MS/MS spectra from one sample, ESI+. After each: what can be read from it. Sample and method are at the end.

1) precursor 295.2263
tall: m/z 79.0542 [C6H7+], 81.0699 [C6H9+], 91.0540 [C7H7+], 93.0698 [C7H9+], 95.0490 [C6H7O+], 95.0854 [C7H11+], 107.0853 [C8H11+], 109.1011 [C8H13+], 127.1115 [C8H15O+], 133.1010 [C10H13+], 151.1116 [C10H15O+], 277.2159 [C18H29O2+ loss of H2O], 295.2270 [C18H31O3+ precursor]
medium: m/z 81.0335 [C5H5O+]
Call: Ion C18H31O3+, likely [M+H]+ of C18H30O3; structure open. Likely class: Fatty Acyls. tR 367 s.

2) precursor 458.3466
tall: m/z 85.1011 [C6H13+], 89.0596, 121.0646 [C8H9O+], 133.0856, 165.0907 [C10H13O2+], 247.2053 [C17H27O+], 315.1797 [C16H27O6+]
medium: m/z 93.0697 [C7H9+], 147.0800 [C10H11O+], 177.1118, 209.1168 [C12H17O3+], 291.2313, 441.3200 [C25H45O6+ loss of NH3]
short: m/z 227.1275 [C12H19O4+]
Call: [M+NH4]+ of C25H44O6; a weak lead is CCCCCCCCCc1ccc(OCCOCCOCCOCCOCCO)cc1 or something close to it. Likely class: Benzene and substituted derivatives. tR 383 s.
Ranked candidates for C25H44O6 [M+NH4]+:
CCCCCCC(C)(C)c1ccc(OCCOCCOCCOCCOCCO)cc1, p=28%
CCCCCCCCCc1ccc(OCCOCCOCCOCCOCCO)cc1, p=14%
something else, p=58%

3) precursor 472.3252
tall: m/z 85.1011 [C6H13+], 87.0440 [C4H7O2+], 89.0596, 103.0388 [C4H7O3+], 121.0646 [C8H9O+], 135.0802, 197.1168 [C11H17O3+], 329.1591 [C16H25O7+]
medium: m/z 131.0701 [C6H11O3+], 149.0958 [C10H13O+], 165.0907 [C10H13O2+], 177.0908 [C11H13O2+], 179.1062 [C11H15O2+], 247.2056 [C17H27O+]
Call: [M+NH4]+ of C25H42O7; a weak lead is CCCCCCCCCc1ccc(OCCOCCOCCOCCOCC(=O)O)cc1 or something close to it. tR 385 s.
Ranked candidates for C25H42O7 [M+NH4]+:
CCCCCCCCCc1ccc(OCCOCCOCCOCCOCC(=O)O)cc1, p=21%
CCC(C)CCC(CC)c1ccc(OCCOCCOCCOCCOCC(=O)O)cc1, p=9%
CCCCCCC(C)(C)c1ccc(OCCOCCOCCOCCOCC(=O)O)cc1 (in silico), p=5%
something else, p=65%

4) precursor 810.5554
tall: m/z 87.0440 [C4H7O2+], 89.0596 [C4H9O2+], 133.0857 [C6H13O3+], 247.2052 [C17H27O+]
medium: m/z 85.1011 [C6H13+], 121.0645 [C8H9O+], 131.0700 [C6H11O3+], 147.0801 [C10H11O+], 149.0959 [C10H13O+], 165.0907 [C10H13O2+], 177.1121 [C8H17O4+], 291.2313 [C19H31O2+]
short: m/z 135.0801, 163.1115 [C11H15O+]
Call: [M+NH4]+ of C41H76O14; a weak lead is CCCCCCCCCc1ccc(OCCOCCOCCOCCOCCOCCOCCOCCOCCOCCOCCOCCOCCO)cc1 or something close to it. tR 377 s.
Ranked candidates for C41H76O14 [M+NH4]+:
CCCCCCCCCc1ccc(OCCOCCOCCOCCOCCOCCOCCOCCOCCOCCOCCOCCOCCO)cc1, p=23%
CCCCCCC(C)(C)c1ccc(OCCOCCOCCOCCOCCOCCOCCOCCOCCOCCOCCOCCOCCO)cc1, p=5%
CCC(C)CCC(CC)c1ccc(OCCOCCOCCOCCOCCOCCOCCOCCOCCOCCOCCOCCOCCO)cc1, p=5%
CCCCCC(C)(CC)c1ccc(OCCOCCOCCOCCOCCOCCOCCOCCOCCOCCOCCOCCOCCO)cc1, p=3%
something else, p=64%

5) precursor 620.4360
tall: m/z 89.0596 [C4H9O2+], 97.1011 [C7H13+], 107.0854 [C8H11+], 125.0959, 133.0857 [C6H13O3+], 153.0908 [C9H13O2+], 189.1118 [C9H17O4+], 217.1428 [C11H21O4+], 227.1274 [C12H19O4+], 369.2264, 585.3622
medium: m/z 171.1013 [C9H15O3+], 245.1382 [C12H21O5+], 277.2158 [C18H29O2+]
Call: [M+NH4]+ of C32H58O10; a weak lead is CCCCCCCCc1ccc(OCCOCCOCCOCCOCCOCCOCCOCCOCCO)cc1 or something close to it. This scan alone may not settle the call. tR 369 s.
Ranked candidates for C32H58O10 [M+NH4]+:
CCCCCCCCc1ccc(OCCOCCOCCOCCOCCOCCOCCOCCOCCO)cc1, p=16%
Igepal CA, CC(C)(C)CC(C)(C)c1ccc(OCCOCCOCCOCCOCCOCCOCCOCCOCCO)cc1, p=15%
something else, p=69%

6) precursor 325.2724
tall: m/z 81.0699 [C6H9+], 83.0856 [C6H11+], 93.0698 [C7H9+], 95.0854 [C7H11+], 97.1010 [C7H13+], 107.0854 [C8H11+], 109.1011 [C8H13+], 121.1009 [C9H13+], 123.1165 [C9H15+], 125.0959, 135.1165 [C10H15+], 261.2211 [C18H29O+ loss of C2H8O2], 279.2311 [C18H31O2+ loss of C2H6O]
medium: m/z 79.0542 [C6H7+]
Call: Ion C20H37O3+, likely [M+H]+ of C20H36O3; structure open. Likely class: Fatty Acyls. tR 375 s.

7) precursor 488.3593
tall: m/z 89.0596, 121.0646 [C8H9O+], 133.0857, 165.0907 [C10H13O2+], 233.1898 [C16H25O+], 277.2158, 359.2059 [C18H31O7+], 471.3311 [C26H47O7+ loss of NH3]
medium: m/z 87.0440 [C4H7O2+], 93.0698 [C7H9+], 147.0802 [C10H11O+], 149.0962 [C10H13O+], 177.1122, 209.1168 [C12H17O3+]
Call: [M+NH4]+ of C26H46O7, probably CC(C)(C)CC(C)(C)c1ccc(OCCOCCOCCOCCOCCOCCO)cc1. Likely class: Benzene and substituted derivatives. tR 361 s.
Ranked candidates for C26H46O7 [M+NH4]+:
CC(C)(C)CC(C)(C)c1ccc(OCCOCCOCCOCCOCCOCCO)cc1, p=78%
something else, p=22%

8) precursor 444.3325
tall: m/z 89.0596, 121.0646 [C8H9O+], 133.0857, 165.0908 [C10H13O2+], 233.1900 [C16H25O+], 277.2149, 315.1797 [C16H27O6+], 427.3049 [C24H43O6+ loss of NH3]
medium: m/z 93.0698 [C7H9+], 147.0799 [C10H11O+], 177.1121, 209.1166 [C12H17O3+]
short: m/z 135.0803, 271.1517
Call: [M+NH4]+ of C24H42O6, probably CC(C)(C)CC(C)(C)c1ccc(OCCOCCOCCOCCOCCO)cc1. Likely class: Benzene and substituted derivatives. tR 362 s.
Ranked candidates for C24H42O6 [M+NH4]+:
CC(C)(C)CC(C)(C)c1ccc(OCCOCCOCCOCCOCCO)cc1, p=76%
something else, p=24%

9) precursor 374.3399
tall: m/z 133.0645 [C9H9O+], 240.2681 [C16H34N+], 374.3411 [C25H44NO+ precursor]
medium: m/z 105.0697 [C8H9+]
short: m/z 91.0539, 119.0856 [C9H11+], 178.1225, 211.2053, 239.2367
Call: Ion C25H44NO+, likely [M]+ of C25H44NO; structure open. tR 369 s.
Ranked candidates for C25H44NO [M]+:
CCCCCCCCCCCCCC[N+](C)(C)Cc1ccc(C(C)=O)cc1 (in silico), p=20%
something else, p=80%

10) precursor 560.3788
tall: m/z 87.0440 [C4H7O2+], 103.0388 [C4H7O3+], 121.0645 [C8H9O+]
medium: m/z 85.1012 [C6H13+], 89.0596 [C4H9O2+], 131.0701 [C6H11O3+], 133.0857 [C6H13O3+], 135.0802, 165.0908 [C10H13O2+], 175.0964 [C8H15O4+], 247.2053 [C17H27O+], 285.1698 [C15H25O5+], 291.2315 [C19H31O2+], 417.2108 [C20H33O9+]
Call: [M+NH4]+ of C29H50O9; a weak lead is CCCCCCCCCc1ccc(OCCOCCOCCOCCOCCOCCOCC(=O)O)cc1 or something close to it. tR 382 s.
Ranked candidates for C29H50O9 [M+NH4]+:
CCCCCCCCCc1ccc(OCCOCCOCCOCCOCCOCCOCC(=O)O)cc1, p=36%
CCC(C)CCC(CC)c1ccc(OCCOCCOCCOCCOCCOCCOCC(=O)O)cc1, p=8%
something else, p=56%

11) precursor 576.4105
tall: m/z 89.0596 [C4H9O2+], 121.0646 [C8H9O+], 133.0857 [C6H13O3+], 233.1897 [C16H25O+], 277.2159 [C18H29O2+], 559.3830 [C30H55O9+ loss of NH3]
medium: m/z 87.0440 [C4H7O2+], 147.0803 [C10H11O+], 165.0909 [C10H13O2+], 177.1122 [C8H17O4+], 209.1167 [C12H17O3+], 321.2418, 447.2583 [C22H39O9+], 576.4144 [C30H58NO9+ precursor]
Call: Tentatively Anapoe-X-114, CC(C)(C)CC(C)(C)c1ccc(OCCOCCOCCOCCOCCOCCOCCOCCO)cc1 (C30H54O9, [M+NH4]+). tR 361 s.
Ranked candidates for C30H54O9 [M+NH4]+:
Anapoe-X-114, CC(C)(C)CC(C)(C)c1ccc(OCCOCCOCCOCCOCCOCCOCCOCCO)cc1, p=53%
CCCCCCCCc1ccc(OCCOCCOCCOCCOCCOCCOCCOCCO)cc1, p=11%
something else, p=36%

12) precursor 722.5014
tall: m/z 87.0440 [C4H7O2+], 89.0596 [C4H9O2+], 133.0857 [C6H13O3+], 247.2053 [C17H27O+], 291.2314 [C19H31O2+]
medium: m/z 121.0646 [C8H9O+], 131.0702 [C6H11O3+], 135.0800, 147.0802 [C10H11O+], 163.1116 [C11H15O+], 165.0909 [C10H13O2+], 177.1119 [C8H17O4+], 705.4778 [C37H69O12+ loss of NH3], 722.5101 [C37H72NO12+ precursor]
Call: [M+NH4]+ of C37H68O12; a weak lead is CCCCCCCCCc1ccc(OCCOCCOCCOCCOCCOCCOCCOCCOCCOCCOCCO)cc1 or something close to it. Likely class: Phenol ethers. tR 372 s.
Ranked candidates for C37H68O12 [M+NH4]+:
CCCCCCCCCc1ccc(OCCOCCOCCOCCOCCOCCOCCOCCOCCOCCOCCO)cc1, p=34%
CCCCCCC(C)(C)c1ccc(OCCOCCOCCOCCOCCOCCOCCOCCOCCOCCOCCO)cc1, p=9%
CCC(C)CCC(CC)c1ccc(OCCOCCOCCOCCOCCOCCOCCOCCOCCOCCOCCO)cc1, p=4%
something else, p=53%

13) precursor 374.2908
tall: m/z 91.0541 [C7H7+], 95.0855 [C7H11+], 119.0854 [C9H11+], 133.0645 [C9H9O+], 178.1225 [C11H16NO+], 211.2048 [C14H27O+], 282.2787 [C18H36NO+ loss of C2H4O4], 293.2113 [C18H29O3+ loss of C2H11NO2]
medium: m/z 93.0696 [C7H9+], 109.1014 [C8H13+], 121.1009 [C9H13+], 122.1041, 172.9422, 339.2526 [C20H35O4+ loss of H2O + NH3]
Call: Tentative composition C20H40NO5+. This scan alone may not settle the call. tR 360 s.

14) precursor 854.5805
tall: m/z 87.0440 [C4H7O2+], 89.0596 [C4H9O2+], 133.0857 [C6H13O3+]
medium: m/z 85.1012 [C6H13+], 121.0647 [C8H9O+], 131.0702 [C6H11O3+], 135.0801, 147.0802 [C10H11O+], 149.0961 [C10H13O+], 165.0906 [C10H13O2+], 177.1124 [C8H17O4+], 247.2054 [C17H27O+], 291.2315 [C19H31O2+], 854.5824 [C43H84NO15+ precursor]
Call: [M+NH4]+ of C43H80O15; a weak lead is CCCCCCCCCc1ccc(OCCOCCOCCOCCOCCOCCOCCOCCOCCOCCOCCOCCOCCOCCO)cc1 or something close to it. tR 379 s.
Ranked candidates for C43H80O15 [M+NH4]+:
CCCCCCCCCc1ccc(OCCOCCOCCOCCOCCOCCOCCOCCOCCOCCOCCOCCOCCOCCO)cc1, p=33%
CCC(C)CCC(CC)c1ccc(OCCOCCOCCOCCOCCOCCOCCOCCOCCOCCOCCOCCOCCOCCO)cc1, p=6%
CCCCCCC(C)(C)c1ccc(OCCOCCOCCOCCOCCOCCOCCOCCOCCOCCOCCOCCOCCOCCO)cc1, p=4%
something else, p=57%

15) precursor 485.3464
tall: m/z 85.1012 [C6H13+], 89.0596, 121.0646 [C8H9O+], 133.0857, 165.0908 [C10H13O2+], 247.2053 [C17H27O+], 291.2314 [C19H31O2+]
medium: m/z 87.0440 [C4H7O2+], 91.0541 [C7H7+], 93.0698 [C7H9+], 147.0802 [C10H11O+], 177.1122, 209.1169 [C12H17O3+], 359.2059 [C18H31O7+]
Call: [M+H]+ of C27H48O7; a weak lead is CCCCCCCCCc1ccc(OCCOCCOCCOCCOCCOCCO)cc1 or something close to it. Likely class: Benzene and substituted derivatives. tR 384 s.
Ranked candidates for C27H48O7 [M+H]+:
CCCCCCCCCc1ccc(OCCOCCOCCOCCOCCOCCO)cc1, p=12%
CCCCCCC(C)(C)c1ccc(OCCOCCOCCOCCOCCOCCO)cc1, p=12%
something else, p=76%

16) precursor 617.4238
tall: m/z 89.0596 [C4H9O2+], 121.0646 [C8H9O+], 133.0857 [C6H13O3+], 247.2053 [C17H27O+], 291.2313 [C19H31O2+]
medium: m/z 85.1011 [C6H13+], 87.0440 [C4H7O2+], 147.0802 [C10H11O+], 149.0960 [C10H13O+], 165.0908 [C10H13O2+], 177.1118 [C8H17O4+]
short: m/z 93.0697 [C7H9+], 135.0801, 163.1115 [C11H15O+]
Call: [M+H]+ of C33H60O10, probably Nonoxynol-9, CCCCCCCCCc1ccc(OCCOCCOCCOCCOCCOCCOCCOCCOCCO)cc1. tR 381 s.
Ranked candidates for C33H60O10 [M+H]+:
Nonoxynol-9, CCCCCCCCCc1ccc(OCCOCCOCCOCCOCCOCCOCCOCCOCCO)cc1, p=73%
CCC(C)CC(C)(CC)c1ccc(OCCOCCOCCOCCOCCOCCOCCOCCOCCO)cc1, p=4%
something else, p=23%

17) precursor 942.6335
tall: m/z 87.0440 [C4H7O2+], 89.0596 [C4H9O2+], 133.0856 [C6H13O3+]
medium: m/z 85.1011 [C6H13+], 121.0646 [C8H9O+], 131.0702 [C6H11O3+], 147.0801 [C10H11O+], 149.0958 [C10H13O+], 177.1120 [C8H17O4+], 247.2054 [C17H27O+], 291.2313 [C19H31O2+]
short: m/z 91.0540 [C7H7+], 135.0802, 175.0968 [C8H15O4+]
Call: [M+NH4]+ of C47H88O17; a weak lead is CCCCCCCCCc1ccc(OCCOCCOCCOCCOCCOCCOCCOCCOCCOCCOCCOCCOCCOCCOCCOCCO)cc1 or something close to it. tR 374 s.
Ranked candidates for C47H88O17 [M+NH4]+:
CCCCCCCCCc1ccc(OCCOCCOCCOCCOCCOCCOCCOCCOCCOCCOCCOCCOCCOCCOCCOCCO)cc1, p=37%
CCCCCCC(C)(C)c1ccc(OCCOCCOCCOCCOCCOCCOCCOCCOCCOCCOCCOCCOCCOCCOCCOCCO)cc1, p=7%
CCCCCC(C)(CC)c1ccc(OCCOCCOCCOCCOCCOCCOCCOCCOCCOCCOCCOCCOCCOCCOCCOCCO)cc1, p=6%
CCCC(C)(CC(C)C)c1ccc(OCCOCCOCCOCCOCCOCCOCCOCCOCCOCCOCCOCCOCCOCCOCCOCCO)cc1, p=6%
something else, p=44%

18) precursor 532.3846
tall: m/z 89.0596, 121.0645 [C8H9O+], 133.0857, 165.0907 [C10H13O2+], 233.1896 [C16H25O+], 277.2157 [C18H29O2+], 403.2322 [C20H35O8+], 515.3573 [C28H51O8+ loss of NH3]
medium: m/z 87.0439 [C4H7O2+], 147.0802 [C10H11O+], 177.1120, 209.1170 [C12H17O3+], 321.2414, 532.3855 [C28H54NO8+ precursor]
Call: [M+NH4]+ of C28H50O8, probably CC(C)(C)CC(C)(C)c1ccc(OCCOCCOCCOCCOCCOCCOCCO)cc1. tR 361 s.
Ranked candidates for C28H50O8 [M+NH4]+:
CC(C)(C)CC(C)(C)c1ccc(OCCOCCOCCOCCOCCOCCOCCO)cc1, p=78%
something else, p=22%

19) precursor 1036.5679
tall: m/z 111.0439 [C6H7O2+], 129.0543 [C6H9O3+], 147.0650 [C6H11O4+], 183.1013 [C10H15O3+], 201.1117 [C10H17O4+], 401.2162 [C20H33O8+]
medium: m/z 83.0490 [C5H7O+], 101.0597 [C5H9O2+], 255.1589 [C14H23O4+], 329.1594 [C16H25O7+], 383.2075 [C20H31O7+]
short: m/z 311.1475 [C16H23O6+], 529.2631, 601.3206 [C30H49O12+]
Call: Ion C50H86NO21+, likely [M+NH4]+ of C50H82O21; structure open. tR 362 s.

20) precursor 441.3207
tall: m/z 85.1011 [C6H13+], 89.0596, 121.0646 [C8H9O+], 133.0856, 165.0907 [C10H13O2+], 315.1796 [C16H27O6+]
medium: m/z 91.0541 [C7H7+], 93.0697 [C7H9+], 147.0802 [C10H11O+], 177.1121, 209.1168 [C12H17O3+], 247.2052 [C17H27O+], 291.2312 [C19H31O2+]
short: m/z 87.0439
Call: [M+H]+ of C25H44O6; a weak lead is CCCCCCCCCc1ccc(OCCOCCOCCOCCOCCO)cc1 or something close to it. Likely class: Benzene and substituted derivatives. tR 385 s.
Ranked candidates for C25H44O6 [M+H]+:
CCCCCCC(C)(C)c1ccc(OCCOCCOCCOCCOCCO)cc1, p=23%
CCCCCCCCCc1ccc(OCCOCCOCCOCCOCCO)cc1, p=22%
something else, p=55%

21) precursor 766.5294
tall: m/z 87.0440 [C4H7O2+], 89.0596 [C4H9O2+], 133.0857 [C6H13O3+], 247.2053 [C17H27O+], 291.2315 [C19H31O2+]
medium: m/z 85.1011 [C6H13+], 121.0646 [C8H9O+], 131.0700 [C6H11O3+], 147.0802 [C10H11O+], 149.0959 [C10H13O+], 165.0908 [C10H13O2+], 177.1120 [C8H17O4+], 749.5004 [C39H73O13+ loss of NH3], 766.5279 [C39H76NO13+ precursor]
Call: [M+NH4]+ of C39H72O13; a weak lead is CCCCCCCCCc1ccc(OCCOCCOCCOCCOCCOCCOCCOCCOCCOCCOCCOCCO)cc1 or something close to it. tR 379 s.
Ranked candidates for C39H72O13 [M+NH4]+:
CCCCCCCCCc1ccc(OCCOCCOCCOCCOCCOCCOCCOCCOCCOCCOCCOCCO)cc1, p=33%
CCCCCCC(C)(C)c1ccc(OCCOCCOCCOCCOCCOCCOCCOCCOCCOCCOCCOCCO)cc1, p=4%
something else, p=63%

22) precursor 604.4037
tall: m/z 87.0440 [C4H7O2+], 103.0388 [C4H7O3+], 291.2312 [C19H31O2+]
medium: m/z 85.1011 [C6H13+], 89.0596 [C4H9O2+], 121.0645 [C8H9O+], 131.0700 [C6H11O3+], 133.0856 [C6H13O3+], 147.0650 [C6H11O4+], 147.0802 [C10H11O+], 165.0908 [C10H13O2+], 175.0964 [C8H15O4+], 247.2051 [C17H27O+], 604.4031 [C31H58NO10+ precursor]
Call: [M+NH4]+ of C31H54O10; a weak lead is CCCCCCCCCc1ccc(OCCOCCOCCOCCOCCOCCOCCOCC(=O)O)cc1 or something close to it. Likely class: Phenol ethers. tR 382 s.
Ranked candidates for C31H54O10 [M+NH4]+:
CCCCCCCCCc1ccc(OCCOCCOCCOCCOCCOCCOCCOCC(=O)O)cc1, p=39%
CCC(C)CCC(CC)c1ccc(OCCOCCOCCOCCOCCOCCOCCOCC(=O)O)cc1, p=5%
CCCCCCC(C)(C)c1ccc(OCCOCCOCCOCCOCCOCCOCCOCC(=O)O)cc1 (in silico), p=3%
something else, p=53%

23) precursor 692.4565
tall: m/z 87.0440 [C4H7O2+], 89.0596 [C4H9O2+], 103.0388 [C4H7O3+]
medium: m/z 85.1011 [C6H13+], 121.0646 [C8H9O+], 131.0701 [C6H11O3+], 133.0857 [C6H13O3+], 135.0800, 147.0651 [C6H11O4+], 147.0800 [C10H11O+], 165.0907 [C10H13O2+], 247.2052 [C17H27O+], 291.2313 [C19H31O2+], 692.4567 [C35H66NO12+ precursor]
Call: [M+NH4]+ of C35H62O12; a weak lead is CCCCCCCCCc1ccc(OCCOCCOCCOCCOCCOCCOCCOCCOCCOCC(=O)O)cc1 or something close to it. tR 382 s.
Ranked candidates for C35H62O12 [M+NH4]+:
CCCCCCCCCc1ccc(OCCOCCOCCOCCOCCOCCOCCOCCOCCOCC(=O)O)cc1, p=27%
CCC(C)CCC(CC)c1ccc(OCCOCCOCCOCCOCCOCCOCCOCCOCCOCC(=O)O)cc1, p=3%
something else, p=70%

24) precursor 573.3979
tall: m/z 89.0596, 121.0645 [C8H9O+], 133.0857, 247.2053 [C17H27O+], 291.2313 [C19H31O2+]
medium: m/z 85.1011 [C6H13+], 87.0440 [C4H7O2+], 93.0698 [C7H9+], 147.0801 [C10H11O+], 149.0958 [C10H13O+], 165.0907 [C10H13O2+], 177.1119
short: m/z 91.0540 [C7H7+], 135.0803
Call: [M+H]+ of C31H56O9; a weak lead is CCCCCCCCCc1ccc(OCCOCCOCCOCCOCCOCCOCCOCCO)cc1 or something close to it. Likely class: Phenol ethers. tR 381 s.
Ranked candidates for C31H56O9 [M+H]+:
CCCCCCCCCc1ccc(OCCOCCOCCOCCOCCOCCOCCOCCO)cc1, p=25%
CCCCCCC(C)(C)c1ccc(OCCOCCOCCOCCOCCOCCOCCOCCO)cc1, p=6%
CCC(C)CCC(CC)c1ccc(OCCOCCOCCOCCOCCOCCOCCOCCO)cc1, p=3%
something else, p=66%

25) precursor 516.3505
tall: m/z 87.0440 [C4H7O2+], 89.0596, 103.0388 [C4H7O3+], 121.0646 [C8H9O+], 131.0701 [C6H11O3+], 135.0802
medium: m/z 85.1011 [C6H13+], 133.0858, 165.0908 [C10H13O2+], 179.1065 [C11H15O2+], 241.1427 [C13H21O4+], 247.2053 [C17H27O+], 291.2308 [C19H31O2+], 373.1844 [C18H29O8+]
Call: [M+NH4]+ of C27H46O8; a weak lead is CCCCCCCCCc1ccc(OCCOCCOCCOCCOCCOCC(=O)O)cc1 or something close to it. tR 382 s.
Ranked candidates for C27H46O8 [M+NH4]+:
CCCCCCCCCc1ccc(OCCOCCOCCOCCOCCOCC(=O)O)cc1, p=42%
CCC(C)CCC(CC)c1ccc(OCCOCCOCCOCCOCCOCC(=O)O)cc1, p=8%
something else, p=50%

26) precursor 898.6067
tall: m/z 87.0440 [C4H7O2+], 89.0596 [C4H9O2+], 133.0857 [C6H13O3+]
medium: m/z 85.1011 [C6H13+], 121.0646 [C8H9O+], 131.0701 [C6H11O3+], 135.0804, 147.0800 [C10H11O+], 149.0958 [C10H13O+], 177.1120 [C8H17O4+], 247.2053 [C17H27O+], 291.2314 [C19H31O2+]
short: m/z 91.0540 [C7H7+], 165.0906 [C10H13O2+]
Call: [M+NH4]+ of C45H84O16; a weak lead is CCCCCCCCCc1ccc(OCCOCCOCCOCCOCCOCCOCCOCCOCCOCCOCCOCCOCCOCCOCCO)cc1 or something close to it. tR 374 s.
Ranked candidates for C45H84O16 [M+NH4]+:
CCCCCCCCCc1ccc(OCCOCCOCCOCCOCCOCCOCCOCCOCCOCCOCCOCCOCCOCCOCCO)cc1, p=39%
CCC(C)CCC(CC)c1ccc(OCCOCCOCCOCCOCCOCCOCCOCCOCCOCCOCCOCCOCCOCCOCCO)cc1, p=4%
something else, p=57%

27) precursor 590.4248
tall: m/z 89.0596, 121.0646 [C8H9O+], 133.0857, 247.2053 [C17H27O+], 291.2314 [C19H31O2+]
medium: m/z 85.1012 [C6H13+], 87.0440 [C4H7O2+], 93.0698 [C7H9+], 147.0802 [C10H11O+], 165.0908 [C10H13O2+], 177.1120, 209.1168 [C12H17O3+], 447.2579 [C22H39O9+], 573.3989 [C31H57O9+ loss of NH3]
Call: [M+NH4]+ of C31H56O9; a weak lead is CCCCCCCCCc1ccc(OCCOCCOCCOCCOCCOCCOCCOCCO)cc1 or something close to it. Likely class: Phenol ethers. tR 377 s.
Ranked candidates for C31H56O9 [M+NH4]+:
CCCCCCCCCc1ccc(OCCOCCOCCOCCOCCOCCOCCOCCO)cc1, p=30%
CCCCCCC(C)(C)c1ccc(OCCOCCOCCOCCOCCOCCOCCOCCO)cc1, p=20%
something else, p=50%

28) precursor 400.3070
tall: m/z 89.0596, 121.0645 [C8H9O+], 165.0908 [C10H13O2+], 271.1538 [C14H23O5+]
medium: m/z 81.0699 [C6H9+], 82.0734, 83.0855 [C6H11+], 93.0699 [C7H9+], 95.0854 [C7H11+], 133.0857, 209.1169 [C12H17O3+], 233.1899, 271.1813, 383.2784 [C22H39O5+ loss of NH3]
Call: Ion C22H42NO5+, likely [M+NH4]+ of C22H38O5; structure open. This scan alone may not settle the call. tR 363 s.
Ranked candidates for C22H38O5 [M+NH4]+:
Triton X-45(n=4), CC(C)(C)CC(C)(C)c1ccc(OCCOCCOCCOCCO)cc1, p=33%
something else, p=67%

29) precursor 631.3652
tall: m/z 97.1011 [C7H13+], 107.0855 [C8H11+], 125.0959, 153.0906 [C9H13O2+], 189.1117 [C9H17O4+], 227.1274 [C12H19O4+], 397.2210 [C21H33O7+], 415.2325 [C21H35O8+], 443.2633 [C23H39O8+]
medium: m/z 83.0855 [C6H11+], 89.0597 [C4H9O2+], 135.0801, 217.1426 [C11H21O4+], 613.3543
Call: Ion C32H55O12+, likely [M+H]+ of C32H54O12; structure open. tR 360 s.

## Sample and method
Study organism: Homo sapiens
Acquired on: Q Exactive
Extract: ethanol
Material: surface swab
Setting: house
Title: Homechem LCMS data
